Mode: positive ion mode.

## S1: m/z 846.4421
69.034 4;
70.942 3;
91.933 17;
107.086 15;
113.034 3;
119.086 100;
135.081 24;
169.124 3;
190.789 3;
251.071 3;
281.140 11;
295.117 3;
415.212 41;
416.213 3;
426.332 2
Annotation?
By mass alone: 119.086 C9H11+, 107.086 C8H11+. RT = 2.1 min

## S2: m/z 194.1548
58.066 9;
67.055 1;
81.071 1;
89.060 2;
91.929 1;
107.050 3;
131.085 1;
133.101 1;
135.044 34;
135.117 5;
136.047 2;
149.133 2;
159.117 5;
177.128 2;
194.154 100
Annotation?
C12H20NO+; most likely C12H19NO as [M+H]+. No structure assigned. RT = 2.0 min

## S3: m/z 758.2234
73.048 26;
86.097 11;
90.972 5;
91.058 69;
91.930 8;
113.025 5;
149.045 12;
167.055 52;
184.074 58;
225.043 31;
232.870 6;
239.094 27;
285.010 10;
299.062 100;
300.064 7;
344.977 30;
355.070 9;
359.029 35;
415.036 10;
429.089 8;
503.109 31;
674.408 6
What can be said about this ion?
Likely siloxane background ion. Estimated probability 0.95. RT = 1.5 min

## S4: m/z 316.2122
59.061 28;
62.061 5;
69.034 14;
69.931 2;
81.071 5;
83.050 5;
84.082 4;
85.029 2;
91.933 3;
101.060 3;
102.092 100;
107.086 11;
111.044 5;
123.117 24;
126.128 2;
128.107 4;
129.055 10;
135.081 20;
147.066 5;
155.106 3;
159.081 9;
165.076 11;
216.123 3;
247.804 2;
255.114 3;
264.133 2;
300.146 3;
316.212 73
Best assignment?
Ion formula probably C16H30NO5+. A better scan would help confirm this. Estimated probability 0.78. RT = 1.8 min.
Annotated peaks: 316.212: C16H30NO5+ precursor | 165.076: C6H13O5+ | 159.081: C11H11O+ | 147.066: C6H11O4+ | 135.081: C9H11O+ | 129.055: C6H9O3+ | 123.117: C9H15+ | 111.044: C6H7O2+ | 107.086: C8H11+ | 102.092: C5H12NO+ | 83.050: C5H7O+ | 81.071: C6H9+ | 69.034: C4H5O+ | 62.061: C2H8NO+

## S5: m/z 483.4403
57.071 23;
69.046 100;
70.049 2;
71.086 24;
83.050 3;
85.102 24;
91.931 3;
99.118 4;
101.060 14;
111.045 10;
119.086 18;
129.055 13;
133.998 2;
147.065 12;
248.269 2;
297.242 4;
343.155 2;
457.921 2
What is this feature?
Ion formula probably C30H59O4+. Class: Fatty Acyls. Estimated probability 0.61. RT = 2.1 min.
Annotated peaks: 147.065: C6H11O4+ | 129.055: C6H9O3+ | 119.086: C9H11+ | 111.045: C6H7O2+ | 101.060: C5H9O2+ | 99.118: C7H15+ | 85.102: C6H13+ | 71.086: C5H11+ | 57.071: C4H9+
Ranked candidates for C30H58O4 [M+H]+: 0.06 didodecyl hexanedioate, CCCCCCCCCCCCOC(=O)CCCCC(=O)OCCCCCCCCCCCC | 0.06 bis(10-methylundecyl) hexanedioate, CC(C)CCCCCCCCCOC(=O)CCCCC(=O)OCCCCCCCCCC(C)C | 0.88 something else

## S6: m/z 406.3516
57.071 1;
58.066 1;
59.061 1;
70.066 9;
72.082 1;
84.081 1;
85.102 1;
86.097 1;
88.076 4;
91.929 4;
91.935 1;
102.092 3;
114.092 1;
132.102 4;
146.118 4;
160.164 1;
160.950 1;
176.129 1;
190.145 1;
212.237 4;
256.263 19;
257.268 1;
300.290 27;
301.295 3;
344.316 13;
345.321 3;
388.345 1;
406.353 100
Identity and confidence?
Tentatively CCCCCCCCCCCCN(CCOCCO)CCOCCOCCO or a related isomer (C22H47NO5, [M+H]+). Estimated probability 0.68. RT = 2.4 min.
Annotated peaks: 406.353: C22H48NO5+ precursor | 344.316: C20H42NO3+ | 300.290: C18H38NO2+ | 256.263: C16H34NO+ | 212.237: C14H30N+ | 176.129: C8H18NO3+ | 146.118: C7H16NO2+ | 132.102: C6H14NO2+ | 102.092: C5H12NO+ | 88.076: C4H10NO+ | 86.097: C5H12N+ | 70.066: C4H8N+ | 57.071: C4H9+
Ranked candidates for C22H47NO5 [M+H]+: 0.68 CCCCCCCCCCCCN(CCOCCO)CCOCCOCCO | 0.03 CCCCCCCCCCCCN(CCO)CCOCCOCCOCCO | 0.29 something else

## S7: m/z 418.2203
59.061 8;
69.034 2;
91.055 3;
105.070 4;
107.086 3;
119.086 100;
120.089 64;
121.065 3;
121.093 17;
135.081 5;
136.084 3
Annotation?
By mass alone: 119.086 C9H11+, 59.061 C2H7N2+. RT = 2.1 min

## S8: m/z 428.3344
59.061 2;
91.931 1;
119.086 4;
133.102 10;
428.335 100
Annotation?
Ion formula probably C22H47NNaO5+. This ion alone may not settle the call. Estimated probability 0.71. RT = 2.2 min.
Annotated peaks: 428.335: C22H47NNaO5+ precursor | 133.102: C10H13+ | 119.086: C9H11+

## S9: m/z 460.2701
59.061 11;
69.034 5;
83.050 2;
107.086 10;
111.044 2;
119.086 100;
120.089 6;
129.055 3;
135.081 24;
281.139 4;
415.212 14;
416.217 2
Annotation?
Mass differences fit C2H7N to 415.212. By mass alone: 119.086 C9H11+, 107.086 C8H11+, 59.061 C2H7N2+. Candidate ion formulas, none certain: C27H34N5O2+ 0.09. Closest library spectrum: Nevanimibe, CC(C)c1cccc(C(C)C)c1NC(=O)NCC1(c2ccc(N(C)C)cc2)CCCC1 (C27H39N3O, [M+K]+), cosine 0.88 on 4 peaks; too weak to name it. RT = 2.0 min

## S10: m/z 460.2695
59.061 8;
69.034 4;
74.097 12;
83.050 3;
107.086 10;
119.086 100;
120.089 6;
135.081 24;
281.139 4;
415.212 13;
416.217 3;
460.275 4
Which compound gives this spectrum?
Mass differences fit C2H7N to 415.212. By mass alone: 119.086 C9H11+, 107.086 C8H11+, 74.097 C4H12N+, 59.061 C2H7N2+. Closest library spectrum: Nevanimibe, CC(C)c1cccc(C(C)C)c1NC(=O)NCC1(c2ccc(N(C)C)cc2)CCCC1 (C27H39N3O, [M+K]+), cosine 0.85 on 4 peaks; too weak to name it. RT = 2.3 min

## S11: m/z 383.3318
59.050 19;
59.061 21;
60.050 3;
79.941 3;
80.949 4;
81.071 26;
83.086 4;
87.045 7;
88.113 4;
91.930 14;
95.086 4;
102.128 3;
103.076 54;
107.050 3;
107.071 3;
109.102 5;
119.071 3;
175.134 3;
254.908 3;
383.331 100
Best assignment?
Ion formula probably C27H43O+. This spectrum alone may not be enough to confirm it. RT = 1.9 min

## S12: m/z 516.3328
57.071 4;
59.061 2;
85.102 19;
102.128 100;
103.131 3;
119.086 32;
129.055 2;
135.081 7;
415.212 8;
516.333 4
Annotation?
Candidate ion formulas, none certain: C30H46NO6+ 0.69. If C30H46NO6+: fragment formulas: 415.212 C24H31O6+, 135.081 C9H11O+, 119.086 C9H11+, 102.128 C6H16N+, 85.102 C6H13+, 57.071 C4H9+. RT = 2.0 min

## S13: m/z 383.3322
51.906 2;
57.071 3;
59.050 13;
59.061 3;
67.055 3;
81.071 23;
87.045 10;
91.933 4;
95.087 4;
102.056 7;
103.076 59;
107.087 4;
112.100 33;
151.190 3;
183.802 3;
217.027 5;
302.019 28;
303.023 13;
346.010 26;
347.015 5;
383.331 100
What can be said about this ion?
Ion formula probably C27H43O+. A better scan would help confirm this. Much of the strong signal is not assigned to this ion. RT = 1.5 min

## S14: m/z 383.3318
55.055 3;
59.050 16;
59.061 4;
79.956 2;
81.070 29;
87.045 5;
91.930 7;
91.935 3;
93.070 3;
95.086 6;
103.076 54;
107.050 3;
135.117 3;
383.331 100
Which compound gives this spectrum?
By mass alone: 135.117 C10H15+, 95.086 C7H11+, 87.045 C4H7O2+, 81.070 C6H9+, 59.061 C2H7N2+, 59.050 C3H7O+, 55.055 C4H7+. RT = 2.1 min

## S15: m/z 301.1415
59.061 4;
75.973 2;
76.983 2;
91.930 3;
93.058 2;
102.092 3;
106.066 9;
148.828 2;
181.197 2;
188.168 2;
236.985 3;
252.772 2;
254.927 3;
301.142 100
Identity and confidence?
By mass alone: 106.066 C7H8N+, 102.092 C5H12NO+, 59.061 C2H7N2+. RT = 2.0 min

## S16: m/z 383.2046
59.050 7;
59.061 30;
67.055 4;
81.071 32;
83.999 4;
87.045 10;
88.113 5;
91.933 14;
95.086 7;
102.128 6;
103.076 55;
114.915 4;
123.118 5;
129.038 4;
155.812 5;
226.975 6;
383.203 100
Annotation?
[M+Na]+ of C18H32O7; best candidate, uncertain: Tributyl citrate, CCCCOC(=O)CC(O)(CC(=O)OCCCC)C(=O)OCCCC. A better scan would help confirm this. Estimated probability 0.66. RT = 1.9 min.
Annotated peaks: 383.203: C18H32NaO7+ precursor | 123.118: C9H15+ | 103.076: C5H11O2+ | 95.086: C7H11+ | 87.045: C4H7O2+ | 81.071: C6H9+ | 67.055: C5H7+ | 59.050: C3H7O+
Ranked candidates for C18H32O7 [M+Na]+: 0.66 Tributyl citrate, CCCCOC(=O)CC(O)(CC(=O)OCCCC)C(=O)OCCCC | 0.34 something else

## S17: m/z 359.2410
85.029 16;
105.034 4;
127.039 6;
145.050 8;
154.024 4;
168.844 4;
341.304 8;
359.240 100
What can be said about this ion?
C17H36NaO6+; most likely C17H36O6 as [M+Na]+. No structure assigned. Class: Organooxygen compounds. This ion alone may not settle the call. Estimated probability 0.88. RT = 1.6 min.
Annotated peaks: 359.240: C17H36NaO6+ precursor | 145.050: C6H9O4+ | 127.039: C6H7O3+ | 105.034: C7H5O+ | 85.029: C4H5O2+

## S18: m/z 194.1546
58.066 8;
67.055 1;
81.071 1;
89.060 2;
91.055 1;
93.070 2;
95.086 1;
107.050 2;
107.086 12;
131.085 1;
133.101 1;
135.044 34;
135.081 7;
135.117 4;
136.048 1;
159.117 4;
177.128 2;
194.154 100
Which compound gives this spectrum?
C12H20NO+; most likely C12H19NO as [M+H]+. No structure assigned. Estimated probability 0.72. RT = 1.8 min.
Annotated peaks: 194.154: C12H20NO+ precursor | 177.128: C12H17O+ | 159.117: C12H15+ | 135.117: C10H15+ | 135.081: C9H11O+ | 107.086: C8H11+ | 107.050: C7H7O+ | 93.070: C7H9+ | 91.055: C7H7+ | 58.066: C3H8N+

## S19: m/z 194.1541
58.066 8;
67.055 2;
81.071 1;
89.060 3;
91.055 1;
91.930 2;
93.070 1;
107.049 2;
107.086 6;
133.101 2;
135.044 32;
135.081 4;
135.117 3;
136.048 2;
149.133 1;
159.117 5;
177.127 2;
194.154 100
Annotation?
C12H20NO+; most likely C12H19NO as [M+H]+. No structure assigned. RT = 2.3 min

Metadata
Sample origin: Homo sapiens
MS platform: Q-Exactive
Study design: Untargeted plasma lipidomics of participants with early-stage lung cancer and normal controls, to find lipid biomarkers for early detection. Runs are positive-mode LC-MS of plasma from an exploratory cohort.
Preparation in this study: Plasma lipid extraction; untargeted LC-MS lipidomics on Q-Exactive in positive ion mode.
Clinical group: early-stage lung cancer
Material: plasma
Method: positive mode LC-MS, Q-Exactive
Study: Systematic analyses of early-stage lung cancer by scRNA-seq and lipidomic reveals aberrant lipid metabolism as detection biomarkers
